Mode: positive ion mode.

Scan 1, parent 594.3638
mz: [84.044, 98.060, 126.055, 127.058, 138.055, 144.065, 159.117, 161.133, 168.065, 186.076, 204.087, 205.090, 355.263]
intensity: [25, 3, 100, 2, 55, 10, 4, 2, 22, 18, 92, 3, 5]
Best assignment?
Tentatively CC(=O)NC1C(OC2C=C3CC(O)CCC3(C)C3CCC4(C)C(C(C)CCC(=O)O)CCC4C23)OC(CO)C(O)C1O or a related isomer (C32H51NO9, [M+H]+). Class: Steroids and steroid derivatives. Estimated probability 0.51. Retention time: 265 s.
Chance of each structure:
  34% CC(=O)NC1C(OC2C=C3CC(O)CCC3(C)C3CCC4(C)C(C(C)CCC(=O)O)CCC4C23)OC(CO)C(O)C1O as [M+H]+
  8% CC(=O)NC1C(OC2CCC3(C)C(C2)C(O)C(O)C2C4CCC(C(C)CCC(=O)O)C4(C)CCC23)OC(CO)C(O)C1O as [M+H-H2O]+
  58% none of these
Peak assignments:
  m/z 355.263 C24H35O2+
  m/z 204.087 C8H14NO5+
  m/z 186.076 C8H12NO4+
  m/z 168.065 C8H10NO3+
  m/z 144.065 C6H10NO3+
  m/z 138.055 C7H8NO2+
  m/z 126.055 C6H8NO2+
  m/z 84.044 C4H6NO+

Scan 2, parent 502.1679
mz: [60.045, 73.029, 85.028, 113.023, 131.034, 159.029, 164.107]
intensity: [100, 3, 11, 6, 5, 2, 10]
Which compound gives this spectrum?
Candidate ion formulas, none certain: C23H29NNaO10+ 0.52; C20H28N3O12+ 0.10. The first would be C23H29NO10 as [M+Na]+. Assuming C23H29NNaO10+: peaks explained: 164.107 C10H14NO+, 131.034 C5H7O4+, 113.023 C5H5O3+, 85.028 C4H5O2+, 60.045 C2H6NO+. Retention time: 266 s.

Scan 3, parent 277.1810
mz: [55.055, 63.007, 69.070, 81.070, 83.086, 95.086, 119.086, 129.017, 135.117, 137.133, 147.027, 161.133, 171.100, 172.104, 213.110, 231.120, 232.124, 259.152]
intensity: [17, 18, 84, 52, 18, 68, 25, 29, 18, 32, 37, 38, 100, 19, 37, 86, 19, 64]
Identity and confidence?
By mass alone: 161.133 C12H17+, 137.133 C10H17+, 135.117 C10H15+, 119.086 C9H11+, 95.086 C7H11+, 83.086 C6H11+, 81.070 C6H9+, 69.070 C5H9+, 55.055 C4H7+. Retention time: 266 s.

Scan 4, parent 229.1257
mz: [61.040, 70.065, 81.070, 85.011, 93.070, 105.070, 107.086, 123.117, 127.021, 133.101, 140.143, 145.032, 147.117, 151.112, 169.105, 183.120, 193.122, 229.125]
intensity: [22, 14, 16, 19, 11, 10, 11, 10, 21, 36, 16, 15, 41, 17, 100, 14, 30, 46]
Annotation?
Losses from the precursor: CH2O2 to 183.120, C2H4O2 to 169.105. By mass alone: 151.112 C10H15O+, 123.117 C9H15+, 107.086 C8H11+, 93.070 C7H9+, 81.070 C6H9+, 70.065 C4H8N+. Retention time: 267 s.

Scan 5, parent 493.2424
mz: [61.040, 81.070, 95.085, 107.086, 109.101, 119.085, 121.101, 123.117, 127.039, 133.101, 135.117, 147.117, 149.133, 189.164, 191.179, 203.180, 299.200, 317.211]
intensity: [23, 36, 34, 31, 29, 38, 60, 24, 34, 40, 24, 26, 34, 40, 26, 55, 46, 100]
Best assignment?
Ion formula probably C26H37O9+. Estimated probability 0.56. Retention time: 268 s.
Peak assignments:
  m/z 317.211 C20H29O3+ (C6H8O6 lost)
  m/z 299.200 C20H27O2+ (C6H10O7 lost)
  m/z 203.180 C15H23+
  m/z 191.179 C14H23+
  m/z 189.164 C14H21+
  m/z 149.133 C11H17+
  m/z 147.117 C11H15+
  m/z 135.117 C10H15+
  m/z 133.101 C10H13+
  m/z 127.039 C6H7O3+
  m/z 123.117 C9H15+
  m/z 121.101 C9H13+
  m/z 119.085 C9H11+
  m/z 109.101 C8H13+
  m/z 107.086 C8H11+
  m/z 95.085 C7H11+
  m/z 81.070 C6H9+

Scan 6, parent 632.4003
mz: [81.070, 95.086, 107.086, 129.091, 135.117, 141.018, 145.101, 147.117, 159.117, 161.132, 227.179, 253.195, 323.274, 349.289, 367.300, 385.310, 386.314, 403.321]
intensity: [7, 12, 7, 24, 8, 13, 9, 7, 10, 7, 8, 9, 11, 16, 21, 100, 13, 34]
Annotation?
Ion C32H58NO11+, likely [M+NH4]+ of C32H54O11; structure open. Retention time: 268 s.

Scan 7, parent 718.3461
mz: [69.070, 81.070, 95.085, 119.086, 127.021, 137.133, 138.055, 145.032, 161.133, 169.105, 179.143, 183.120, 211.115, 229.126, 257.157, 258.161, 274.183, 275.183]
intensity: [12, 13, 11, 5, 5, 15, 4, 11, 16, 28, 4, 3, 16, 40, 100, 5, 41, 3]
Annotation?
Candidate ion formulas, none certain: C34H56NO13S+ 0.56. Assuming C34H56NO13S+: assigned ions: 274.183 C14H28NO2S+, 257.157 C14H25O2S+, 229.126 C12H21O2S+, 211.115 C12H19OS+, 179.143 C12H19O+, 169.105 C10H17S+, 161.133 C12H17+, 145.032 C6H9O2S+, 137.133 C10H17+, 127.021 C6H7OS+, 119.086 C9H11+, 95.085 C7H11+, 81.070 C6H9+, 69.070 C5H9+. Retention time: 268 s.

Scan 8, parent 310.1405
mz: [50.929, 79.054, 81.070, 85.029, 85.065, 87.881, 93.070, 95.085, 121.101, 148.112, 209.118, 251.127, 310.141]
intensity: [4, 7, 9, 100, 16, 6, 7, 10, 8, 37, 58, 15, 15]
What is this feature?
Ion formula probably C17H21NNaO3+. This ion alone may not settle the call. Estimated probability 0.52. Retention time: 268 s.
Peak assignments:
  m/z 310.141 C17H21NNaO3+ (precursor)
  m/z 251.127 C15H18NNaO+•
  m/z 209.118 C12H17O3+ (C5H4NNa lost)
  m/z 148.112 C10H14N+ (C7H7NaO3 lost)
  m/z 121.101 C9H13+ (C8H8NNaO3 lost)
  m/z 95.085 C7H11+
  m/z 93.070 C7H9+
  m/z 85.065 C5H9O+
  m/z 85.029 C4H5O2+
  m/z 81.070 C6H9+
  m/z 79.054 C6H7+

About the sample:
Species: Homo sapiens
MS platform: Q Exactive
Material: urine
Method: C18 RP-UHPLC, positive mode, Q Exactive
Project: IIN - Seed Urine Data
